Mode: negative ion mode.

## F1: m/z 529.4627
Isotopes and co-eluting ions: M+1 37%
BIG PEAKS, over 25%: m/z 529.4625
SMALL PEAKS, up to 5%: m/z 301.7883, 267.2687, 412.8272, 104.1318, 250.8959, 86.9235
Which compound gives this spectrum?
Best ion formula, uncertain: C35H61O3-. A better scan would help confirm this. tR 12.3 min. Collision energy 40.

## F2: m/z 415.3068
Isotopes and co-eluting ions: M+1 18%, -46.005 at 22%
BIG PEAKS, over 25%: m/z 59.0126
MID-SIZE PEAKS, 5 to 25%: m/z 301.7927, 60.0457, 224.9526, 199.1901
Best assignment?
Best ion formula, uncertain: C23H43O6-. A better scan would help confirm this. tR 12.5 min. Collision energy 40.

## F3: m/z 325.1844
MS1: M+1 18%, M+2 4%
BIG PEAKS, over 25%: m/z 325.1842 [precursor], 183.0113 [C8H7O3S-]
SMALL PEAKS, up to 5%: m/z 184.0193, 197.0273 [C9H9O3S-]
Best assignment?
Tentatively 4-dodecan-6-ylbenzenesulfonic acid, CCCCCCC(CCCCC)c1ccc(S(=O)(=O)O)cc1 or a related isomer (C18H30O3S, [M-H]-). Likely class: Benzene and substituted derivatives. (p = 0.52). tR 12.4 min. Collision energy 40.
Chance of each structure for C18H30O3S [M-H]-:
4-dodecan-3-ylbenzenesulfonic acid, CCCCCCCCCC(CC)c1ccc(S(=O)(=O)O)cc1 (0.30)
4-dodecan-2-ylbenzenesulfonic acid, CCCCCCCCCCC(C)c1ccc(S(=O)(=O)O)cc1 (0.09)
4-dodecan-6-ylbenzenesulfonic acid, CCCCCCC(CCCCC)c1ccc(S(=O)(=O)O)cc1 (0.03)
4-(4,6,8-trimethylnonan-3-yl)benzenesulfonic acid, CCC(c1ccc(S(=O)(=O)O)cc1)C(C)CC(C)CC(C)C (0.03)
not listed (0.55)

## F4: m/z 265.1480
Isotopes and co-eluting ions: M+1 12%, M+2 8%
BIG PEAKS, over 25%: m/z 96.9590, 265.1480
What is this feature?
Composition C12H25O4S-; not identified further. A better scan would help confirm this. tR 12.3 min. Collision energy 40.

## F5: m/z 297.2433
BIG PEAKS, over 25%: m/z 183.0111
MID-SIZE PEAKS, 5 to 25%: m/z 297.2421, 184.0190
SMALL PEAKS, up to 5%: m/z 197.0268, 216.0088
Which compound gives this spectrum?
Composition C18H33O3-; not identified further. The spectrum may be mixed. tR 12.4 min. Collision energy 40.

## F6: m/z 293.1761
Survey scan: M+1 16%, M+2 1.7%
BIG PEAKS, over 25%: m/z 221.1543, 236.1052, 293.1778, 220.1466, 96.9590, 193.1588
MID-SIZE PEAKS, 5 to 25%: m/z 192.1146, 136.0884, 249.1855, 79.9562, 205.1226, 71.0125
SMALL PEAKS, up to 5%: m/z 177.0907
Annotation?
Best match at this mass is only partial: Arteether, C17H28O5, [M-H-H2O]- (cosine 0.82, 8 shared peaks). Formula candidates: C17H25O4- (45% of fragment height). Assuming C17H25O4-: peaks explained: 249.1855 C16H25O2-, 221.1543 C14H21O2-, 205.1226 C13H17O2-, 193.1588 C13H21O-. Mass differences fit CO2 to 249.1855. tR 12.4 min. Collision energy 40.

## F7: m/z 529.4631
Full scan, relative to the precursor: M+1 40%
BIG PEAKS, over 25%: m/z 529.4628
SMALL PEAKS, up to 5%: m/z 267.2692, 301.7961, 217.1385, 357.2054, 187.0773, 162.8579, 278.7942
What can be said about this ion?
Best ion formula, uncertain: C35H61O3-. A better scan would help confirm this. tR 12.5 min. Collision energy 40.

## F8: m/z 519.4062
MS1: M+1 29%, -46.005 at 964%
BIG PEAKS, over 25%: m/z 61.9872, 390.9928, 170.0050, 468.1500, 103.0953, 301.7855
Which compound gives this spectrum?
Composition C32H55O5-; not identified further. A better scan would help confirm this. Much of the strong signal is not assigned to this ion. tR 12.4 min. Collision energy 40.

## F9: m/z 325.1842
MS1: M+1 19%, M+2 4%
BIG PEAKS, over 25%: m/z 325.1843 [precursor], 183.0113 [C8H7O3S-]
SMALL PEAKS, up to 5%: m/z 184.0194, 197.0268 [C9H9O3S-]
Best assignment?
Tentatively 4-dodecan-6-ylbenzenesulfonic acid, CCCCCCC(CCCCC)c1ccc(S(=O)(=O)O)cc1 or a related isomer (C18H30O3S, [M-H]-). Likely class: Benzene and substituted derivatives. (p = 0.52). tR 12.3 min. Collision energy 40.
Chance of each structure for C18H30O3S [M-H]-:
4-dodecan-3-ylbenzenesulfonic acid, CCCCCCCCCC(CC)c1ccc(S(=O)(=O)O)cc1 (0.30)
4-dodecan-2-ylbenzenesulfonic acid, CCCCCCCCCCC(C)c1ccc(S(=O)(=O)O)cc1 (0.09)
4-dodecan-6-ylbenzenesulfonic acid, CCCCCCC(CCCCC)c1ccc(S(=O)(=O)O)cc1 (0.03)
4-(4,6,8-trimethylnonan-3-yl)benzenesulfonic acid, CCC(c1ccc(S(=O)(=O)O)cc1)C(C)CC(C)CC(C)C (0.03)
not listed (0.55)

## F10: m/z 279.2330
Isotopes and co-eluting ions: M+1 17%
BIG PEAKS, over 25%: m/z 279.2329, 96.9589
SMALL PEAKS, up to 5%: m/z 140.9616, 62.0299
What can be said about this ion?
Composition C18H31O2-; not identified further. A better scan would help confirm this. tR 12.4 min. Collision energy 40.

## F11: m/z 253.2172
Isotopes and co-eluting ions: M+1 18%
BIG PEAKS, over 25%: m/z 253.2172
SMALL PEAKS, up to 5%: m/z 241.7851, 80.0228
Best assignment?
Best ion formula, uncertain: C16H29O2-. A better scan would help confirm this. tR 12.4 min. Collision energy 40.

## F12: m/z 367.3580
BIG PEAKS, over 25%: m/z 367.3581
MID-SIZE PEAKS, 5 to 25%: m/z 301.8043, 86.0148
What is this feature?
Best ion formula, uncertain: C24H47O2-. A better scan would help confirm this. The spectrum may be mixed. tR 12.4 min. Collision energy 40.

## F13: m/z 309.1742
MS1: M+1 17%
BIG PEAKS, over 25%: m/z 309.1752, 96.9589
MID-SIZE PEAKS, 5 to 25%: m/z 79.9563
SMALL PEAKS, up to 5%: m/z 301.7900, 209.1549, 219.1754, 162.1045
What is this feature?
Composition C14H29O5S-; not identified further. A better scan would help confirm this. tR 12.4 min. Collision energy 40.

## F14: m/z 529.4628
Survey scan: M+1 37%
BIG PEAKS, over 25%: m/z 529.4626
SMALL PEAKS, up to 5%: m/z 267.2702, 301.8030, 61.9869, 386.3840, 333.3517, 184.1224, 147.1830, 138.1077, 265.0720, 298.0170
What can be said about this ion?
Best ion formula, uncertain: C35H61O3-. A better scan would help confirm this. tR 12.4 min. Collision energy 40.

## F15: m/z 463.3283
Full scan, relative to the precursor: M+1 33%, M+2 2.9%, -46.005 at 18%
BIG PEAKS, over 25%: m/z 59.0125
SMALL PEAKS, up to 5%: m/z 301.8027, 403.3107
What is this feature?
Best ion formula, uncertain: C24H47O8-. A better scan would help confirm this. tR 12.4 min. Collision energy 40.

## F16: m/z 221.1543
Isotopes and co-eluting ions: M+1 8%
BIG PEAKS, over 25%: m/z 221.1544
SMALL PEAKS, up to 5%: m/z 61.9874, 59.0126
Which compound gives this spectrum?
Best ion formula, uncertain: C14H21O2-. A better scan would help confirm this. tR 12.5 min. Collision energy 40.

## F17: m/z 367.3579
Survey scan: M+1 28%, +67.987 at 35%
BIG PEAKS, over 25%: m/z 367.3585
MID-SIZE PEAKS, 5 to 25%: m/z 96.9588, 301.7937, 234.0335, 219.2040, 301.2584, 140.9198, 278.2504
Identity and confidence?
Best ion formula, uncertain: C24H47O2-. A better scan would help confirm this. tR 12.5 min. Collision energy 40.

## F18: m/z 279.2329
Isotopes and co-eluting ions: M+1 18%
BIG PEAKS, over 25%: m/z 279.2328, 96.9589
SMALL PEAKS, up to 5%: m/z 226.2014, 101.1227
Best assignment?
Composition C18H31O2-; not identified further. A better scan would help confirm this. tR 12.4 min. Collision energy 40.

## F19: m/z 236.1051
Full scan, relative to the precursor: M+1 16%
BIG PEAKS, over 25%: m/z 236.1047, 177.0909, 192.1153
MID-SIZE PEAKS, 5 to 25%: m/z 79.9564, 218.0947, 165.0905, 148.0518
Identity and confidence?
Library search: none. Formula: undetermined. Mass differences fit H2O to 218.0947, CO2 to 192.1153. tR 12.5 min. Collision energy 40.

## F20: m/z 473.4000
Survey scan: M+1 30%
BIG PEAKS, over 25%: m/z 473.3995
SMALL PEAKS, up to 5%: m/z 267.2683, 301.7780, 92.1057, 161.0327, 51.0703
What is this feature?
Best ion formula, uncertain: C31H53O3-. A better scan would help confirm this. tR 12.4 min. Collision energy 40.

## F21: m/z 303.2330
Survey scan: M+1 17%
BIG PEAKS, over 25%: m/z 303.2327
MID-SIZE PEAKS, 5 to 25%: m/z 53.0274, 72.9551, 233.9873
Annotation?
Best ion formula, uncertain: C20H31O2-. A better scan would help confirm this. tR 12.4 min. Collision energy 40.

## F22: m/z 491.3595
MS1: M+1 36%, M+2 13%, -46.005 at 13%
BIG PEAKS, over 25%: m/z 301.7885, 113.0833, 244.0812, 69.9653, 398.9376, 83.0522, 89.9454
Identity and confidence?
Best ion formula, uncertain: C26H51O8-. A better scan would help confirm this. Much of the strong signal is not assigned to this ion. tR 12.4 min. Collision energy 40.

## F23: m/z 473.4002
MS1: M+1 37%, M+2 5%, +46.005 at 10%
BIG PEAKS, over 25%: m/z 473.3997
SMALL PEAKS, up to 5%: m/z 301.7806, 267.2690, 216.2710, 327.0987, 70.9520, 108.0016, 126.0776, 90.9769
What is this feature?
Best ion formula, uncertain: C31H53O3-. A better scan would help confirm this. tR 12.4 min. Collision energy 40.

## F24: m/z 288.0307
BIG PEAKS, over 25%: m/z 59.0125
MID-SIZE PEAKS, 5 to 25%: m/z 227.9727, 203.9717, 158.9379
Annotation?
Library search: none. Formula candidates: C9H10N3O6S- (70% of fragment height). The spectrum may be mixed. tR 12.4 min. Collision energy 40.

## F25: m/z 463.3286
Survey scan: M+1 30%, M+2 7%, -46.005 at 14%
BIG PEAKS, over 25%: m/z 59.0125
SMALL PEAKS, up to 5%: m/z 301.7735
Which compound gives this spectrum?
Best ion formula, uncertain: C24H47O8-. A better scan would help confirm this. tR 12.4 min. Collision energy 40.

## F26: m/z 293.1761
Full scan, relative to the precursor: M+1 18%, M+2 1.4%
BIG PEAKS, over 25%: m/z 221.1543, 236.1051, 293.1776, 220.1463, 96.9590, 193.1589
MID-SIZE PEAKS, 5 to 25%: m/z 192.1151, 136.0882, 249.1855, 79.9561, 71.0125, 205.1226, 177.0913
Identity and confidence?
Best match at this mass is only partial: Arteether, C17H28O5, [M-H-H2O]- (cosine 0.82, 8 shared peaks). Formula candidates: C17H25O4- (48% of fragment height). Assuming C17H25O4-: assigned ions: 249.1855 C16H25O2-, 221.1543 C14H21O2-, 205.1226 C13H17O2-, 193.1589 C13H21O-, 177.0913 C11H13O2-. Mass differences fit CO2 to 249.1855. tR 12.4 min. Collision energy 40.

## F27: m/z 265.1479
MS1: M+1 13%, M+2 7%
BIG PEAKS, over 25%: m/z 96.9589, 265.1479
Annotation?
Composition C12H25O4S-; not identified further. A better scan would help confirm this. tR 12.4 min. Collision energy 40.

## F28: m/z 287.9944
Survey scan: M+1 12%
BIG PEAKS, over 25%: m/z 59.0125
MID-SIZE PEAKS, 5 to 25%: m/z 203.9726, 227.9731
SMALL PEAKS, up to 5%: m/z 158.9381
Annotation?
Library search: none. Formula candidates: C8H8N3O5P2- (68% of fragment height). tR 12.4 min. Collision energy 40.

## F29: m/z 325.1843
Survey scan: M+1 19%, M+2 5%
BIG PEAKS, over 25%: m/z 325.1842 [precursor], 183.0113 [C8H7O3S-]
SMALL PEAKS, up to 5%: m/z 184.0194, 197.0272 [C9H9O3S-]
Best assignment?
Tentatively 4-dodecan-6-ylbenzenesulfonic acid, CCCCCCC(CCCCC)c1ccc(S(=O)(=O)O)cc1 or a related isomer (C18H30O3S, [M-H]-). Likely class: Benzene and substituted derivatives. (p = 0.52). tR 12.5 min. Collision energy 40.
Chance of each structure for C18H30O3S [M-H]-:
4-dodecan-3-ylbenzenesulfonic acid, CCCCCCCCCC(CC)c1ccc(S(=O)(=O)O)cc1 (0.30)
4-dodecan-2-ylbenzenesulfonic acid, CCCCCCCCCCC(C)c1ccc(S(=O)(=O)O)cc1 (0.09)
4-dodecan-6-ylbenzenesulfonic acid, CCCCCCC(CCCCC)c1ccc(S(=O)(=O)O)cc1 (0.03)
4-(4,6,8-trimethylnonan-3-yl)benzenesulfonic acid, CCC(c1ccc(S(=O)(=O)O)cc1)C(C)CC(C)CC(C)C (0.03)
not listed (0.55)

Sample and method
Organism or sample type: Homo sapiens
Instrument: Thermo Q Exactive HF hybrid Orbitrap
Treatment: mock infection (DMEM only)
Time: 4 days
Material: A549 cells
Strain: A549
Project: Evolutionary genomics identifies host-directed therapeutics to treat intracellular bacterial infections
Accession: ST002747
